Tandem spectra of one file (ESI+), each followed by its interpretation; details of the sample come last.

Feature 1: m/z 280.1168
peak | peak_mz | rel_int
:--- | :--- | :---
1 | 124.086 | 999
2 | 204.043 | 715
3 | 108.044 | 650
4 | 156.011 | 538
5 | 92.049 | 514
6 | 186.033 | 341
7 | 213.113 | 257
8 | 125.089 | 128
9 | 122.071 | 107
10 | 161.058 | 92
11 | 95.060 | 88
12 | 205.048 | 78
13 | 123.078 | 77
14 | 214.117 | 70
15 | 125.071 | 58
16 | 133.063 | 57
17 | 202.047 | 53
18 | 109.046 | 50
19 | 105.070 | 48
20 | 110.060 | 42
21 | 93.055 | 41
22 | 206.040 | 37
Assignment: Fragments with one fitting formula: 124.086 C6H10N3+, 122.071 C6H8N3+, 108.044 C6H6NO+, 95.060 C5H7N2+, 92.049 C6H6N+. No formula scored well. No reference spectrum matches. RT 2.4 min.

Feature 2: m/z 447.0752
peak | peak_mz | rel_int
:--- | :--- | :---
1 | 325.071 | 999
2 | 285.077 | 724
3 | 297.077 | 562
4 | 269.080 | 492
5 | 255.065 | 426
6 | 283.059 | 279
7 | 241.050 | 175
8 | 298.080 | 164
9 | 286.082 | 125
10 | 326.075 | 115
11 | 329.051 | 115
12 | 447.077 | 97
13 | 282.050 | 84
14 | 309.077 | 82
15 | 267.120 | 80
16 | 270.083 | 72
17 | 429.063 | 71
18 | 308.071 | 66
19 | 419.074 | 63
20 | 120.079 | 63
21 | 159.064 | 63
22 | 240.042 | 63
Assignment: Candidate ion formulas, none certain: C22H15N4O5S+, score 0.38. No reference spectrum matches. RT 3.2 min.

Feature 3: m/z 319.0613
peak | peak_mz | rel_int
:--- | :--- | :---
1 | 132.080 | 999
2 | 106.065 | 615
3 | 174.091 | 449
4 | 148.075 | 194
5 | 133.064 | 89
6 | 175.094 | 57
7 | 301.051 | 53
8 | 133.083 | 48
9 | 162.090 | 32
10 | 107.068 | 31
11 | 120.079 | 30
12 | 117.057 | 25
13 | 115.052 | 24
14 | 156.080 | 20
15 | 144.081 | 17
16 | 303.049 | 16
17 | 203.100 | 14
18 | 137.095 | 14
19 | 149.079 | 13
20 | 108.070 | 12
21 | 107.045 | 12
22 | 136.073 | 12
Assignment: Tentatively CC(=O)Nc1ccc(CC(CO)NC(=O)C(Cl)Cl)cc1 (C13H16Cl2N2O3, [M+H]+). (p = 0.51). RT 2.8 min.
Peaks: 106.065 C7H8N+; 132.080 C9H10N+; 133.064 C9H9O+; 148.075 C9H10NO+; 174.091 C11H12NO+
Structure candidates for C13H16Cl2N2O3 [M+H]+, most likely first: 0.51 CC(=O)Nc1ccc(CC(CO)NC(=O)C(Cl)Cl)cc1; 0.49 something else

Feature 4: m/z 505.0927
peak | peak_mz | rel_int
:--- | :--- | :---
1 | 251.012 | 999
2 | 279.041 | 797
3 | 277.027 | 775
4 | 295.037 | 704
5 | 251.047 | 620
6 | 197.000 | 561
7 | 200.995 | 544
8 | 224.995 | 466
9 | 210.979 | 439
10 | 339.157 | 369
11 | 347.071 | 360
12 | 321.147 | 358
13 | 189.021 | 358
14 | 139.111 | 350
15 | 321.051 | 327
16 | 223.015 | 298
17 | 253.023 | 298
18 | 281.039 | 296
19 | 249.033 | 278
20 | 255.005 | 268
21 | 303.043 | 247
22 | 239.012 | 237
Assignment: Best ion formula, uncertain: C21H26ClO10S+. (p = 0.58). RT 3.3 min.
Peaks: 139.111 C9H15O+; 189.021 C7H9O4S+; 197.000 C9H6ClO3+; 200.995 C8H6ClO4+; 210.979 C9H4ClO4+; 223.015 C11H8ClO3+; 251.047 C13H12ClO3+; 255.005 C11H8ClO5+; 279.041 C14H12ClO4+; 281.039 C14H14ClO2S+; 295.037 C14H12ClO5+; 303.043 C13H16ClO4S+; 321.051 C16H14ClO5+; 347.071 C15H20ClO5S+
Structure candidates for C21H25ClO10S [M+H]+, most likely first: 0.31 CC(O)CC(O)C(SCC(O)C(=O)O)C(O)C=CCc1cc2c(Cl)c(O)cc(O)c2c(=O)o1; 0.69 something else

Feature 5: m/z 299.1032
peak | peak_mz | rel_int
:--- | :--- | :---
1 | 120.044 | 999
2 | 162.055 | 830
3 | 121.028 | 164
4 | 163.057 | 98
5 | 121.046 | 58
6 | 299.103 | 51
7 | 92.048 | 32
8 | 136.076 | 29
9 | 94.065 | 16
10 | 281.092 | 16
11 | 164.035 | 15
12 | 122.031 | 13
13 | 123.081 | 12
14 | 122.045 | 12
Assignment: Best ion formula, uncertain: C16H15N2O4+. (p = 0.50). RT 3.1 min.
Peaks: 120.044 C7H6NO+; 121.028 C7H5O2+; 162.055 C9H8NO2+; 299.103 C16H15N2O4+ (precursor)
Structure candidates for C16H14N2O4 [M+H]+, most likely first: 0.34 4-[(4-acetamidobenzoyl)amino]benzoic acid, CC(=O)Nc1ccc(C(=O)Nc2ccc(C(=O)O)cc2)cc1; 0.04 2-[(3-acetamidobenzoyl)amino]benzoic acid, CC(=O)Nc1cccc(C(=O)Nc2ccccc2C(=O)O)c1; 0.03 4-[(2-acetamidobenzoyl)amino]benzoic acid, CC(=O)Nc1ccccc1C(=O)Nc1ccc(C(=O)O)cc1; 0.03 2-[(4-acetamidobenzoyl)amino]benzoic acid, CC(=O)Nc1ccc(C(=O)Nc2ccccc2C(=O)O)cc1; 0.56 something else

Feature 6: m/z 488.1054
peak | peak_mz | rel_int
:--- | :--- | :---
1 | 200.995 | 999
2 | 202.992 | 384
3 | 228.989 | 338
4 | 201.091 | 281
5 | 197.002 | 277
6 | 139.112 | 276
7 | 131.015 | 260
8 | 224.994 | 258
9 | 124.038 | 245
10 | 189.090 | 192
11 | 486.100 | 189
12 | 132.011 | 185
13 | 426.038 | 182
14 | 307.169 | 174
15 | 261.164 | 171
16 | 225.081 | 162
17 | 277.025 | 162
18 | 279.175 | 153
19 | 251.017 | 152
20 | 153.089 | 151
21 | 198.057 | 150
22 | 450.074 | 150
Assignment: Fragments with one fitting formula: 139.112 C9H15O+. No formula scored well. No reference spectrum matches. RT 3.0 min.

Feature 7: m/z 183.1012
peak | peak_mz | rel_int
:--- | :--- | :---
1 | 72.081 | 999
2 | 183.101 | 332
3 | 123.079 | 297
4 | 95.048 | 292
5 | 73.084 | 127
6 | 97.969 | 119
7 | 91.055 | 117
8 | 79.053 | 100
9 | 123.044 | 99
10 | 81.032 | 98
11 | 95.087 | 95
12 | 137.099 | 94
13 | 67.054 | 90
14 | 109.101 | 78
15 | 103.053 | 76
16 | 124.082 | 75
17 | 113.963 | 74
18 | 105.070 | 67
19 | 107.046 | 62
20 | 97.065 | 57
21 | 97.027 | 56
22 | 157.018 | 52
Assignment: Best ion formula, uncertain: C10H15O3+. Much of the strong signal is not assigned to this ion. RT 3.2 min.

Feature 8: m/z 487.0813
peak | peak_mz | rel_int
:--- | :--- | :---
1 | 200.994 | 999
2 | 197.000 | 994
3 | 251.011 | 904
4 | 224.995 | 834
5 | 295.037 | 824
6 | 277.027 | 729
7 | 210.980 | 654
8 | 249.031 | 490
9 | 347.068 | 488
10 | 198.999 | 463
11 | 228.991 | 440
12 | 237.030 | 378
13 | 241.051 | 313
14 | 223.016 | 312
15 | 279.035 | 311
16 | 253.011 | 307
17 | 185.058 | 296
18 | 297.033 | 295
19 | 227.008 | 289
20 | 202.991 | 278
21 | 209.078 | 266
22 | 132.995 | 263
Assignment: Likely formula C21H23ClO9S ([M+H]+, ion C21H24ClO9S+). (p = 0.76). RT 3.3 min.
Peaks: 132.995 C4H5O3S+; 185.058 C6H14ClO4+; 197.000 C9H6ClO3+; 198.999 C5H8ClO6+; 200.994 C8H6ClO4+; 202.991 C8H8ClO2S+; 223.016 C11H8ClO3+; 224.995 C10H6ClO4+; 237.030 C12H10ClO3+; 241.051 C11H13O4S+; 249.031 C13H10ClO3+; 297.033 C14H14ClO3S+

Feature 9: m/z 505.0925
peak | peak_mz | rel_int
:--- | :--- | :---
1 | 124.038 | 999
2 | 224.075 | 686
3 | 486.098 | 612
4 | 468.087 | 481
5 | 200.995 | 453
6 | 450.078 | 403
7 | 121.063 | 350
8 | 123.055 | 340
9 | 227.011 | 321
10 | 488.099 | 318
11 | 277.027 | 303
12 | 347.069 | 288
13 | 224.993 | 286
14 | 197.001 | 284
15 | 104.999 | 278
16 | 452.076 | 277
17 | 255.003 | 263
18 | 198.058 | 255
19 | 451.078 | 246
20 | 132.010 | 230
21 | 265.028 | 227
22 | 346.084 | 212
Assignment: No formula scored well. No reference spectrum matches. RT 2.9 min.

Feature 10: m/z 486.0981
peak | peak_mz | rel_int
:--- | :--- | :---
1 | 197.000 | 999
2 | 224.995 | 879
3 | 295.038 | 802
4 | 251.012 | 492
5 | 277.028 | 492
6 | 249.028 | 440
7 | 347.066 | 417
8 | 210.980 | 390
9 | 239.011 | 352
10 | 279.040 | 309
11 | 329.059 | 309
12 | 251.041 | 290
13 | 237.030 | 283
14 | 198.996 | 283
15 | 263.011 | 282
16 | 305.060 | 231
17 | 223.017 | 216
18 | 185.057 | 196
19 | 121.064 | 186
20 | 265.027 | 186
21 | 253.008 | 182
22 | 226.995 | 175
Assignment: Best ion formula, uncertain: C21H25ClNO8S+. (p = 0.57). RT 3.3 min.
Peaks: 121.064 C8H9O+; 185.057 C6H14ClO4+; 197.000 C9H6ClO3+; 226.995 C6H8ClO7+; 237.030 C12H10ClO3+; 251.041 C11H9NO6+•; 253.008 C12H10ClO2S+; 277.028 C11H14ClO4S+; 279.040 C14H12ClO4+; 305.060 C13H18ClO4S+; 329.059 C15H18ClO4S+; 347.066 C18H16ClO5+

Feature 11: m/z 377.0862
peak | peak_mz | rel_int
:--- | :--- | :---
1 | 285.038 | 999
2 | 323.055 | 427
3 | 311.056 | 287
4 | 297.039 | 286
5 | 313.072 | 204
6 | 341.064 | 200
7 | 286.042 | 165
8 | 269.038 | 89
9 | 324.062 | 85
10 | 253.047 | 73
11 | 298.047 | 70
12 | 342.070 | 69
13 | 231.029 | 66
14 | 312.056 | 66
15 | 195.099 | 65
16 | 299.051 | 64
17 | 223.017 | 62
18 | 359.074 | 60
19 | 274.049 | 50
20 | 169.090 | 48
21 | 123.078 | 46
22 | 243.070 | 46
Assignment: Likely formula C18H16O9 ([M+H]+, ion C18H17O9+). (p = 0.90). RT 3.2 min.
Peaks: 231.029 C12H7O5+; 285.038 C15H9O6+ (C3H8O3 lost); 297.039 C16H9O6+ (C2H8O3 lost); 323.055 C18H11O6+ (3 H2O lost); 341.064 C18H13O7+ (2 H2O lost); 359.074 C18H15O8+ (H2O lost)

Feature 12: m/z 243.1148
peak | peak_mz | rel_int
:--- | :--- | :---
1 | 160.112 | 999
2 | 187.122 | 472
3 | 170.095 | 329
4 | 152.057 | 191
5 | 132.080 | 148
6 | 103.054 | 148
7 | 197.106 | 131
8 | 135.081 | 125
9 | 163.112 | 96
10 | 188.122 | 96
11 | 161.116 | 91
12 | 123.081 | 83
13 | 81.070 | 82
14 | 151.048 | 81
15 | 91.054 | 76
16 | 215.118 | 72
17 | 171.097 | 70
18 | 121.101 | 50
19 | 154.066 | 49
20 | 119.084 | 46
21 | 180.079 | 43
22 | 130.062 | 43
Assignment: Fragments with one fitting formula: 103.054 C8H7+, 91.054 C7H7+, 81.070 C6H9+. No formula scored well. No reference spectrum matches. RT 2.8 min.

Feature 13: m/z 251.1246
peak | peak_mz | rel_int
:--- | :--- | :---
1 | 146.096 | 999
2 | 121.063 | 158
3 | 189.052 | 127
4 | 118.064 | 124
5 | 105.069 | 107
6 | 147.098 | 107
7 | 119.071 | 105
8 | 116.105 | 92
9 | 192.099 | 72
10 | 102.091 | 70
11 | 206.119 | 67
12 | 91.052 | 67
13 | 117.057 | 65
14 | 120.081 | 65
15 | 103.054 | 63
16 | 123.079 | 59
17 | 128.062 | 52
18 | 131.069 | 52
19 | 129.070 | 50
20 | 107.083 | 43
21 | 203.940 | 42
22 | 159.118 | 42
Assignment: Fragments with one fitting formula: 146.096 C10H12N+, 120.081 C8H10N+, 102.091 C5H12NO+. No formula scored well. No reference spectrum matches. RT 2.4 min.

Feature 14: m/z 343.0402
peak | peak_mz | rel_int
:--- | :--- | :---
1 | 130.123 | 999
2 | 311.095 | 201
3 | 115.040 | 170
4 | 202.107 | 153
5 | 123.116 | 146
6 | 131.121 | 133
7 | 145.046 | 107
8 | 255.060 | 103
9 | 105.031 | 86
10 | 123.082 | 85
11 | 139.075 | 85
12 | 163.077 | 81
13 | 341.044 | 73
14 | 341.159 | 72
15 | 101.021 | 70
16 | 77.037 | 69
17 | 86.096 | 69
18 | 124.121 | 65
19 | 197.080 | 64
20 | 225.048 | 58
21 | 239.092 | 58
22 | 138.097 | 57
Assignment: Fragments with one fitting formula: 139.075 C8H11O2+, 123.116 C9H15+, 86.096 C5H12N+. No formula scored well. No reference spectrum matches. RT 2.8 min.

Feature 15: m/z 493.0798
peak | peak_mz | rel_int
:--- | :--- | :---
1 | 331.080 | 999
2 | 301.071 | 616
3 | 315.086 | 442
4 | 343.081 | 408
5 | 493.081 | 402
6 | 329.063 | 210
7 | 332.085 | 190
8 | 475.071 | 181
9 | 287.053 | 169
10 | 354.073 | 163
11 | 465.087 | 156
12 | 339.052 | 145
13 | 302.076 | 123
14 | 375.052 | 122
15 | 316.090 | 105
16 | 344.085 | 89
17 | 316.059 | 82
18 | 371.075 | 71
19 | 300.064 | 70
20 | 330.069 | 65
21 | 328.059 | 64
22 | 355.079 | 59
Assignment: No formula scored well. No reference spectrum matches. RT 3.3 min.

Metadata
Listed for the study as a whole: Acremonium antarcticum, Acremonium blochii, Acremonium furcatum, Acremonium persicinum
MS platform: impact HD
Preparation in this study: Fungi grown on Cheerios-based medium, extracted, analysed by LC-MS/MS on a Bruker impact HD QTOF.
Medium: Cheerios-based medium
Method: LC-MS/MS, Bruker impact HD
Project: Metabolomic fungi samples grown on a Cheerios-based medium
Keywords: Metabolomic, fungi, Microbes, Cheerios
